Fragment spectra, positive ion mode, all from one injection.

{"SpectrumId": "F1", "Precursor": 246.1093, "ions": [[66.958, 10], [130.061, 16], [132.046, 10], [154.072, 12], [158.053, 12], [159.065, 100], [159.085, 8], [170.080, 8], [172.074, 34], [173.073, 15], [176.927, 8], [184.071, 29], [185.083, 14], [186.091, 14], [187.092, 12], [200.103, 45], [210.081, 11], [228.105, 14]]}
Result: Losses from the precursor: CH2O2 to 200.103. Formula candidates: C9H16N3O5+ (score 0.34, explains 47%). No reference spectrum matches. Retention 207 s.

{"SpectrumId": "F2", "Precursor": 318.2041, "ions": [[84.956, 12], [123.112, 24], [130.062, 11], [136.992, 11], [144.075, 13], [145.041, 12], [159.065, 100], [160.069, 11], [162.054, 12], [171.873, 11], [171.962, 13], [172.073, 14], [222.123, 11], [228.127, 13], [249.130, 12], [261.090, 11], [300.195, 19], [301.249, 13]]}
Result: Losses from the precursor: H2O to 300.195. No confident formula. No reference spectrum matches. Retention 299 s.

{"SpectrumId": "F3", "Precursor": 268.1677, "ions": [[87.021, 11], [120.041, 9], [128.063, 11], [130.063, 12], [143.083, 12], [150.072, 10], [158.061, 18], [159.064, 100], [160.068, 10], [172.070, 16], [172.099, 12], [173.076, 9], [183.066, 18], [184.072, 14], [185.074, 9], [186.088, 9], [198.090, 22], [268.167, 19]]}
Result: The ion is C18H22NO+. A better scan would help confirm this. Much of the strong signal is not assigned to this ion. Retention 324 s.

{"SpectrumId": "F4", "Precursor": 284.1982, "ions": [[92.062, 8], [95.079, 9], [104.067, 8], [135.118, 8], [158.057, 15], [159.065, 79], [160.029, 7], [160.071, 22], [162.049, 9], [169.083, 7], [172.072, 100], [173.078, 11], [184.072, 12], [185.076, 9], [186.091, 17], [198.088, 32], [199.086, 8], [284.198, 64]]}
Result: The ion is C19H26NO+. A better scan would help confirm this. Much of the strong signal is not assigned to this ion. Retention 374 s.

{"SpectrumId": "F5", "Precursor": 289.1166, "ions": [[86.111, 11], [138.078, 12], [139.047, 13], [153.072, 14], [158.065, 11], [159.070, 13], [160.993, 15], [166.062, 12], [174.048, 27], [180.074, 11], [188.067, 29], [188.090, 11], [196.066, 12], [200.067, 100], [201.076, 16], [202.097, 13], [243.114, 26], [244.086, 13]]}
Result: Tentative composition C15H17N2O4+. A better scan would help confirm this. Much of the strong signal is not assigned to this ion. Retention 195 s.

{"SpectrumId": "F6", "Precursor": 758.5634, "ions": [[95.085, 8, "C7H11+"], [168.879, 8], [170.075, 8], [184.071, 100], [184.115, 9], [263.196, 9], [284.295, 8, "C18H38NO+"], [368.162, 9], [376.166, 11], [429.300, 9], [454.921, 9], [518.323, 14, "C26H49NO7P+"], [566.988, 10], [575.507, 8], [608.212, 9], [629.222, 10], [710.535, 9], [724.518, 8]]}
Result: Likely the lipid PC 34:2 (C42H80NO8P, [M+H]+). A better scan would help confirm this. Retention 398 s.

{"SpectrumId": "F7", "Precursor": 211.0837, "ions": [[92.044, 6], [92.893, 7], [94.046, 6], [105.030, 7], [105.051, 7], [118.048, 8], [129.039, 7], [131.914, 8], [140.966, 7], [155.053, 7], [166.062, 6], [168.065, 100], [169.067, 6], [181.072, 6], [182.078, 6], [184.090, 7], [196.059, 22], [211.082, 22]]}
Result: By mass alone: 118.048 C4H8NO3+. Formula candidates: C8H11N4O3+ (score 0.11, explains 50%). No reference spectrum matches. Retention 163 s.

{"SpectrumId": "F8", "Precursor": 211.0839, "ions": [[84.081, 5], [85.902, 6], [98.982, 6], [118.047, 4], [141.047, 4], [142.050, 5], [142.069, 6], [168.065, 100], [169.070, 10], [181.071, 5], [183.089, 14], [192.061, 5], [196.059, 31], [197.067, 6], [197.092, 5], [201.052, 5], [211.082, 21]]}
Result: Losses from the precursor: CO to 183.089. By mass alone: 142.050 C6H8NO3+, 84.081 C5H10N+. No confident formula. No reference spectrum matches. Retention 20 s.

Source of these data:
Organism listed for the study: Homo sapiens
Acquired on: maXis
Preparation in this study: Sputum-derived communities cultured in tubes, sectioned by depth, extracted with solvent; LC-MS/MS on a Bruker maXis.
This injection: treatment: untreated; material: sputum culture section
Project: 3D WinCF Tubes
